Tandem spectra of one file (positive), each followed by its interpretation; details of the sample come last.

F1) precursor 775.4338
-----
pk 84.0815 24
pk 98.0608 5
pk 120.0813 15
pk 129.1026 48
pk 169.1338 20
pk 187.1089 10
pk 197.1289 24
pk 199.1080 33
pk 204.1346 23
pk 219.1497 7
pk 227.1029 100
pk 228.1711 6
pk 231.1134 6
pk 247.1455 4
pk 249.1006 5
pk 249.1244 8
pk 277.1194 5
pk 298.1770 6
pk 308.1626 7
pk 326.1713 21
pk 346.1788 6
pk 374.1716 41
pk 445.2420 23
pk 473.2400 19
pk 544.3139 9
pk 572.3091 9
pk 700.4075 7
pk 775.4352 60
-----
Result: By mass alone: 129.1026 C6H13N2O+, 120.0813 C8H10N+, 84.0815 C5H10N+. Retention 243 s.

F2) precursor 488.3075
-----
pk 86.0971 95 "C5H12N+"
pk 104.0534 22
pk 127.0870 11 "C6H11N2O+"
pk 129.1028 18 "C6H13N2O+"
pk 155.0816 13 "C7H11N2O2+"
pk 159.0769 8 "C6H11N2O3+"
pk 171.1493 41 "C9H19N2O+"
pk 173.1286 95 "C8H17N2O2+"
pk 183.1491 15 "C10H19N2O+"
pk 185.1647 9 "C10H21N2O+"
pk 187.1444 9 "C9H19N2O2+"
pk 189.1235 14 "C8H17N2O3+"
pk 199.1443 34 "C10H19N2O2+"
pk 201.1234 100 "C9H17N2O3+"
pk 211.1442 9 "C11H19N2O2+"
pk 213.1595 9
pk 215.1394 13 "C10H19N2O3+"
pk 254.1497 9 "C12H20N3O3+"
pk 255.1701 9
pk 268.1660 9 "C13H22N3O3+"
pk 272.1609 7 "C12H22N3O4+"
pk 288.1913 6
pk 300.1923 60 "C14H26N3O4+"
pk 342.1853 13
pk 357.2158 9
pk 389.2499 9
pk 399.2610 10 "C19H35N4O5+"
pk 458.2688 7
-----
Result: Best ion formula, uncertain: C22H42N5O7+. This ion alone may not settle the call. (p = 0.81). Retention 245 s.

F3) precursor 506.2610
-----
pk 86.0970 10 "C5H12N+"
pk 120.0811 100 "C8H10N+"
pk 129.1031 5 "C6H13N2O+"
pk 155.0817 3
pk 157.0973 36 "C7H13N2O2+"
pk 171.1132 12 "C8H15N2O2+"
pk 183.1492 8 "C10H19N2O+"
pk 185.0921 29 "C8H13N2O3+"
pk 191.1183 6 "C11H15N2O+"
pk 199.1086 5 "C9H15N2O3+"
pk 211.1198 4
pk 211.1450 4
pk 212.1042 5 "C9H14N3O3+"
pk 217.1335 19 "C13H17N2O+"
pk 219.1139 5 "C12H15N2O2+"
pk 219.1496 17 "C13H19N2O+"
pk 245.1292 16 "C14H17N2O2+"
pk 247.1439 10
pk 279.1345 6 "C14H19N2O4+"
pk 308.1627 5
pk 314.1516 5
pk 332.1609 34 "C17H22N3O4+"
pk 334.1781 5
pk 346.1761 5
pk 393.1788 5
pk 403.2348 10
pk 405.2149 4 "C20H29N4O5+"
pk 431.2289 13 "C20H32N4NaO5+"
-----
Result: Best ion formula, uncertain: C22H37N5NaO7+. This ion alone may not settle the call. (p = 0.86). Retention 247 s.

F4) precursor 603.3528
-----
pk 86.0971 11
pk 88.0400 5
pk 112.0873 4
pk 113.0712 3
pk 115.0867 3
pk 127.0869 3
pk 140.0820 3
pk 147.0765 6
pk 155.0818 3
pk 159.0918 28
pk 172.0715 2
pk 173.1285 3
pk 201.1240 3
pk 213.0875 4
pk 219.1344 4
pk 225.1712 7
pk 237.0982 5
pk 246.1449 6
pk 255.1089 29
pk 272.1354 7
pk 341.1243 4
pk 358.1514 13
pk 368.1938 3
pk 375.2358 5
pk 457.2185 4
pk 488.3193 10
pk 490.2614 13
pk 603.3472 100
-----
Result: By mass alone: 172.0715 C6H10N3O3+, 159.0918 C10H11N2+, 147.0765 C5H11N2O3+, 140.0820 C6H10N3O+, 127.0869 C6H11N2O+, 115.0867 C5H11N2O+, 113.0712 C5H9N2O+, 112.0873 C5H10N3+, 88.0400 C3H6NO2+, 86.0971 C5H12N+. Retention 248 s.

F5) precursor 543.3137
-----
pk 83.0611 13 "C4H7N2+"
pk 86.0970 41 "C5H12N+"
pk 113.1074 16 "C6H13N2+"
pk 129.1024 17 "C6H13N2O+"
pk 141.1021 40 "C7H13N2O+"
pk 159.1129 100 "C7H15N2O2+"
pk 169.0974 57 "C8H13N2O2+"
pk 171.1128 10 "C8H15N2O2+"
pk 173.1289 14 "C8H17N2O2+"
pk 180.1131 26 "C9H14N3O+"
pk 181.0967 26 "C7H11N5O+•"
pk 183.1491 21 "C10H19N2O+"
pk 187.1076 31 "C8H15N2O3+"
pk 208.1079 62
pk 209.0921 39 "C10H13N2O3+"
pk 211.1446 12 "C11H19N2O2+"
pk 268.1660 12 "C13H22N3O3+"
pk 295.1410 11
pk 296.1237 16
pk 316.1864 11 "C12H24N6O4+•"
pk 343.1978 54 "C15H27N4O5+"
pk 349.1877 22
pk 355.9711 9
pk 367.1973 25 "C17H27N4O5+"
pk 377.1808 14
pk 395.1917 16 "C13H27N6O8+"
pk 525.3030 66 "C24H41N6O7+"
pk 543.3149 30 "precursor"
-----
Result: Ion C24H43N6O8+, likely [M+H]+ of C24H42N6O8; structure open. (p = 0.79). Retention 249 s.

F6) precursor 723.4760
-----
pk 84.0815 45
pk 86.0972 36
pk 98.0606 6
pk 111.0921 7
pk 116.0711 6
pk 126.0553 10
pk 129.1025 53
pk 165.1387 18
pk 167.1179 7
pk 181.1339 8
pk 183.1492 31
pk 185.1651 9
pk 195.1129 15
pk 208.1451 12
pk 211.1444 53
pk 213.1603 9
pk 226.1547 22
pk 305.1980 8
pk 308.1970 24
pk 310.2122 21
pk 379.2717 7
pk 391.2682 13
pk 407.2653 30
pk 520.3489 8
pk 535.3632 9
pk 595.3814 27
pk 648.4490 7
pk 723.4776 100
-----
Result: By mass alone: 165.1387 C10H17N2+, 126.0553 C6H8NO2+, 116.0711 C5H10NO2+, 111.0921 C6H11N2+, 98.0606 C5H8NO+, 86.0972 C5H12N+, 84.0815 C5H10N+. Retention 250 s.

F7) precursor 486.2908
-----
pk 86.0971 13 "C5H12N+"
pk 127.0868 84 "C6H11N2O+"
pk 132.1021 6 "C6H14NO2+"
pk 155.0816 100 "C7H11N2O2+"
pk 169.1337 14 "C9H17N2O+"
pk 173.1291 3
pk 185.1649 4 "C10H21N2O+"
pk 187.1444 7 "C9H19N2O2+"
pk 197.1286 4 "C10H17N2O2+"
pk 201.1235 6 "C9H17N2O3+"
pk 213.1601 4
pk 215.1393 3
pk 226.1552 14 "C11H20N3O2+"
pk 233.1496 27 "C10H21N2O4+"
pk 236.1397 8 "C12H18N3O2+"
pk 254.1502 29 "C12H20N3O3+"
pk 298.1765 3
pk 310.1758 3
pk 327.2027 8 "C15H27N4O4+"
pk 337.1871 10 "C16H25N4O4+"
pk 355.1978 23 "C16H27N4O5+"
pk 468.2818 6 "C22H38N5O6+"
pk 486.2931 15 "precursor"
-----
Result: Ion C22H40N5O7+, likely [M+H]+ of C22H39N5O7; structure open. (p = 0.77). Retention 253 s.

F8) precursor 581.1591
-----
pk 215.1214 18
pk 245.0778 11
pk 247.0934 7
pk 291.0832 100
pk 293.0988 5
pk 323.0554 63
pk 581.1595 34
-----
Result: Possibly a dimer of the ion at 291.0832. Tentative formulas, best first: C29H29N2O9S+ (score 0.45, explains 100%). Retention 254 s.

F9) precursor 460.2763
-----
pk 86.0971 100 "C5H12N+"
pk 129.0662 8 "C5H9N2O2+"
pk 129.1024 10 "C6H13N2O+"
pk 132.1021 18 "C6H14NO2+"
pk 143.1182 13 "C7H15N2O+"
pk 145.0610 16 "C5H9N2O3+"
pk 157.0976 6 "C7H13N2O2+"
pk 157.1337 9 "C8H17N2O+"
pk 171.0768 8 "C7H11N2O3+"
pk 173.1292 15 "C8H17N2O2+"
pk 183.1131 17 "C9H15N2O2+"
pk 187.1447 14 "C9H19N2O2+"
pk 197.1289 6 "C10H17N2O2+"
pk 201.1237 26 "C9H17N2O3+"
pk 215.1393 16 "C10H19N2O3+"
pk 216.0982 28 "C8H14N3O4+"
pk 228.1342 21 "C10H18N3O3+"
pk 233.1497 100 "C10H21N2O4+"
pk 240.1344 6 "C11H18N3O3+"
pk 245.1862 11 "C12H25N2O3+"
pk 258.1442 15
pk 283.1769 11
pk 301.1865 19
pk 311.1719 23 "C14H23N4O4+"
pk 314.2064 8
pk 329.1816 44
pk 442.2663 18 "C20H36N5O6+"
pk 460.2699 12
-----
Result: Ion C20H38N5O7+, likely [M+H]+ of C20H37N5O7; structure open. (p = 0.90). Retention 255 s.

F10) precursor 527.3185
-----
pk 84.0814 16 "C5H10N+"
pk 86.0970 56 "C5H12N+"
pk 110.0716 13 "C5H8N3+"
pk 120.0811 22 "C8H10N+"
pk 127.0869 44 "C6H11N2O+"
pk 129.1022 15 "C6H13N2O+"
pk 136.0760 49 "C8H10NO+"
pk 141.1025 19 "C7H13N2O+"
pk 155.0815 100 "C7H11N2O2+"
pk 169.0973 37 "C8H13N2O2+"
pk 169.1336 25 "C9H17N2O+"
pk 183.1494 25 "C10H19N2O+"
pk 197.1286 28 "C10H17N2O2+"
pk 211.1443 17 "C11H19N2O2+"
pk 217.1339 90 "C13H17N2O+"
pk 226.1191 19 "C10H16N3O3+"
pk 226.1552 19 "C11H20N3O2+"
pk 242.1505 13 "C11H20N3O3+"
pk 245.1290 69 "C14H17N2O2+"
pk 254.1502 53 "C12H20N3O3+"
pk 268.1661 12 "C13H22N3O3+"
pk 274.1758 12
pk 325.2234 23
pk 353.2194 19 "C17H29N4O4+"
pk 357.2130 19 "C16H29N4O5+"
pk 408.1907 14 "C20H28N2O7+•"
pk 414.2347 20 "C18H32N5O6+"
pk 527.3201 92 "precursor"
-----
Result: Best ion formula, uncertain: C24H43N6O7+. This ion alone may not settle the call. (p = 0.73). Retention 255 s.

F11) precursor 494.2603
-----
pk 86.0971 11 "C5H12N+"
pk 100.0763 8 "C5H10NO+"
pk 118.0866 8 "C5H12NO2+"
pk 120.0811 85 "C8H10N+"
pk 127.0870 5 "C6H11N2O+"
pk 129.1021 5 "C6H13N2O+"
pk 136.0760 5 "C8H10NO+"
pk 145.0973 21 "C6H13N2O2+"
pk 166.0866 4 "C9H12NO2+"
pk 173.0922 35 "C7H13N2O3+"
pk 173.1284 14 "C8H17N2O2+"
pk 177.1024 100 "C10H13N2O+"
pk 183.1131 7 "C9H15N2O2+"
pk 201.1241 9 "C9H17N2O3+"
pk 205.0974 56 "C11H13N2O2+"
pk 219.1340 42 "C9H19N2O4+"
pk 229.1182 12 "C10H17N2O4+"
pk 231.1134 6 "C13H15N2O2+"
pk 237.1238 6 "C12H17N2O3+"
pk 258.1452 6 "C11H20N3O4+"
pk 272.1609 27 "C12H22N3O4+"
pk 276.1338 22
pk 290.1711 5 "C12H24N3O5+"
pk 332.1589 7
pk 349.1859 4
pk 359.1710 7
pk 377.1823 18 "C18H25N4O5+"
pk 476.2508 23 "C23H34N5O6+"
-----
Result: Ion C23H36N5O7+, likely [M+H]+ of C23H35N5O7; structure open. (p = 0.83). Retention 255 s.
Candidates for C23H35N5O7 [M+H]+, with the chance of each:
  15% CC(NC(=O)C(Cc1ccccc1)NC(=O)CN)C(=O)NC(C(=O)NC(C(=O)O)C(C)C)C(C)O (in silico)
  85% other

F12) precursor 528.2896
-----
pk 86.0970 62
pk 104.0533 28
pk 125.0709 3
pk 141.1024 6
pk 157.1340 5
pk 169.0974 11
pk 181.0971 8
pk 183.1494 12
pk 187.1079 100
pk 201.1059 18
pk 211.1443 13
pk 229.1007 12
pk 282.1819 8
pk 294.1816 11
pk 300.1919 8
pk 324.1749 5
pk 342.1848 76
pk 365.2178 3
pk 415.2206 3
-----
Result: Tentative formulas, best first: C29H42N3O4S+ (score 0.30, explains 100%). By mass alone: 86.0970 C5H12N+. Retention 259 s.

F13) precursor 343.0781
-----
pk 86.0971 3 "C5H12N+"
pk 104.0169 1 "C3H6NOS+"
pk 110.0602 1
pk 110.0716 1
pk 118.0323 1
pk 120.0811 2 "C8H10N+"
pk 135.9886 2 "C3H6NOS2+"
pk 174.0550 1
pk 208.0426 2 "C10H10NO2S+"
pk 215.0816 3 "C12H11N2O2+"
pk 229.0970 1
pk 229.1548 3
pk 230.1582 6
pk 231.1127 1
pk 233.0921 2 "C12H13N2O3+"
pk 293.0422 1
pk 311.0523 23 "C13H15N2O3S2+"
pk 325.0678 26 "C14H17N2O3S2+"
pk 343.0785 100 "precursor"
-----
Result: Ion C14H19N2O4S2+, likely [M+H]+ of C14H18N2O4S2; structure open. (p = 0.71). Retention 260 s.

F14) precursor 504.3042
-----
pk 84.0813 11 "C5H10N+"
pk 86.0971 100 "C5H12N+"
pk 120.0810 30 "C8H10N+"
pk 129.1027 24 "C6H13N2O+"
pk 141.1022 15 "C7H13N2O+"
pk 159.0782 12
pk 159.0918 55 "C10H11N2+"
pk 169.0968 20 "C6H11N5O+•"
pk 169.1337 18 "C9H17N2O+"
pk 173.1287 60 "C8H17N2O2+"
pk 183.1495 18 "C10H19N2O+"
pk 187.1442 55 "C9H19N2O2+"
pk 197.1288 18 "C10H17N2O2+"
pk 201.1241 35 "C9H17N2O3+"
pk 215.1396 33 "C10H19N2O3+"
pk 217.1350 14 "C13H17N2O+"
pk 242.1138 24 "C10H16N3O4+"
pk 258.1557 11
pk 259.1076 31
pk 276.1345 16 "C14H18N3O3+"
pk 284.1610 23 "C13H22N3O4+"
pk 302.1707 19
pk 311.7511 11
pk 311.7801 11
pk 355.2000 10
pk 397.2451 12 "C19H33N4O5+"
pk 476.2968 10
pk 486.2951 12 "C22H40N5O7+"
-----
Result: Best ion formula, uncertain: C22H42N5O8+. This ion alone may not settle the call. (p = 0.59). Retention 261 s.

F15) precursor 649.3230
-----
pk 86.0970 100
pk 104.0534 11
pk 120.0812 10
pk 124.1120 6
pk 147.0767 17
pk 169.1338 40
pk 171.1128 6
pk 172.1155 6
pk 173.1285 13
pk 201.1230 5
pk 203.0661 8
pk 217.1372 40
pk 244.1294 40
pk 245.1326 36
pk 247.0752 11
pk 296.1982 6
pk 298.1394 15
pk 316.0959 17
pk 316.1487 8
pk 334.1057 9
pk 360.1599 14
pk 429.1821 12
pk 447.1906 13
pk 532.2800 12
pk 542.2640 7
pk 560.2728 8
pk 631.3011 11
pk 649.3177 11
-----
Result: By mass alone: 147.0767 C5H11N2O3+, 124.1120 C8H14N+, 120.0812 C8H10N+, 86.0970 C5H12N+. Retention 262 s.

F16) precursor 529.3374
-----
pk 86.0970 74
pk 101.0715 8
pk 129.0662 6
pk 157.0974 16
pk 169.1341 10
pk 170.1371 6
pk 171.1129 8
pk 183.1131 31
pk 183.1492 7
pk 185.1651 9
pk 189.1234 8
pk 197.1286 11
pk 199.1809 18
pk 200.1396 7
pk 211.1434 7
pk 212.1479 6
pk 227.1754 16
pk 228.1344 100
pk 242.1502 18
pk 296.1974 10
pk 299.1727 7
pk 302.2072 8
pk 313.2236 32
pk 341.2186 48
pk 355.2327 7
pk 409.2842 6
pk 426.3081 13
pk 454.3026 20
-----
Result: By mass alone: 169.1341 C9H17N2O+, 129.0662 C5H9N2O2+, 101.0715 C4H9N2O+, 86.0970 C5H12N+. Retention 263 s.

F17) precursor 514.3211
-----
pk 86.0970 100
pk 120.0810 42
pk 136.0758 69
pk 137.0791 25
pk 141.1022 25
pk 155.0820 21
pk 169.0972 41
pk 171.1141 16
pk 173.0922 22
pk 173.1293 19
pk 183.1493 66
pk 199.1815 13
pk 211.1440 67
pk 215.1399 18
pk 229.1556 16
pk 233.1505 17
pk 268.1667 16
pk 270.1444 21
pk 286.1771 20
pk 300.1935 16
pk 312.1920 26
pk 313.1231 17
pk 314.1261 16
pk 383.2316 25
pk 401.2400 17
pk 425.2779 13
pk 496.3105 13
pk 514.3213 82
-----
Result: Tentative formulas, best first: C22H45N5NaO7+ (score 0.10, explains 92%). Precursor loses H2O to 496.3105. By mass alone: 173.1293 C8H17N2O2+, 173.0922 C7H13N2O3+, 155.0820 C7H11N2O2+, 120.0810 C8H10N+, 86.0970 C5H12N+. Retention 263 s.

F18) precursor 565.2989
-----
pk 86.0970 4
pk 110.0719 5 "C5H8N3+"
pk 120.0811 100 "C8H10N+"
pk 145.0976 5 "C6H13N2O2+"
pk 155.0816 5 "C7H11N2O2+"
pk 173.0922 12 "C7H13N2O3+"
pk 177.1024 7 "C10H13N2O+"
pk 191.1178 3
pk 201.1234 3
pk 205.0973 5 "C11H13N2O2+"
pk 219.1131 3
pk 219.1342 10 "C9H19N2O4+"
pk 229.1182 4
pk 231.1133 7 "C13H15N2O2+"
pk 272.1611 10 "C12H22N3O4+"
pk 276.1342 25
pk 302.1503 5 "C16H20N3O3+"
pk 319.1762 7 "C15H27O7+"
pk 347.1717 10
pk 359.1720 4
pk 420.2249 3
pk 430.2075 11 "C18H30N4O8+•"
pk 448.2184 7
pk 547.2891 9 "C26H39N6O7+"
pk 565.3021 6 "precursor"
-----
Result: Best ion formula, uncertain: C26H41N6O8+. (p = 0.68). Retention 264 s.

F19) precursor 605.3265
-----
pk 86.0972 17 "C5H12N+"
pk 115.0869 6 "C5H11N2O+"
pk 120.0811 8 "C8H10N+"
pk 127.0867 24 "C6H11N2O+"
pk 129.1024 12 "C6H13N2O+"
pk 136.0762 3
pk 140.1436 3
pk 155.0816 100 "C7H11N2O2+"
pk 157.0976 4
pk 159.0917 4 "C10H11N2+"
pk 172.1080 14 "C7H14N3O2+"
pk 182.0813 9 "C9H12NO3+"
pk 212.1033 32 "C9H14N3O3+"
pk 226.1551 14 "C11H20N3O2+"
pk 233.1640 4
pk 254.1501 32 "C12H20N3O3+"
pk 265.1661 12
pk 266.1499 3
pk 281.1502 6 "C14H21N2O4+"
pk 283.1765 46
pk 297.1924 5
pk 311.1716 24
pk 325.1865 7 "C14H29O8+"
pk 379.2348 4
pk 396.2603 30
pk 424.2559 39 "C20H34N5O5+"
pk 435.2244 46 "C21H31N4O6+"
pk 492.2472 6 "C23H34N5O7+"
-----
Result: Ion C29H45N6O8+, likely [M+H]+ of C29H44N6O8; structure open. (p = 0.79). Retention 265 s.

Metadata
Source: Escherichia coli
MS platform: Q Exactive
Treatment: domoic acid
Strain: Nissle
Method: with iron addition
Material: culture extract
Title: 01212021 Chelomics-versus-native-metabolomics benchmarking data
Tags: siderophore, benchmarking, metal-binding, domoic acid
Accession: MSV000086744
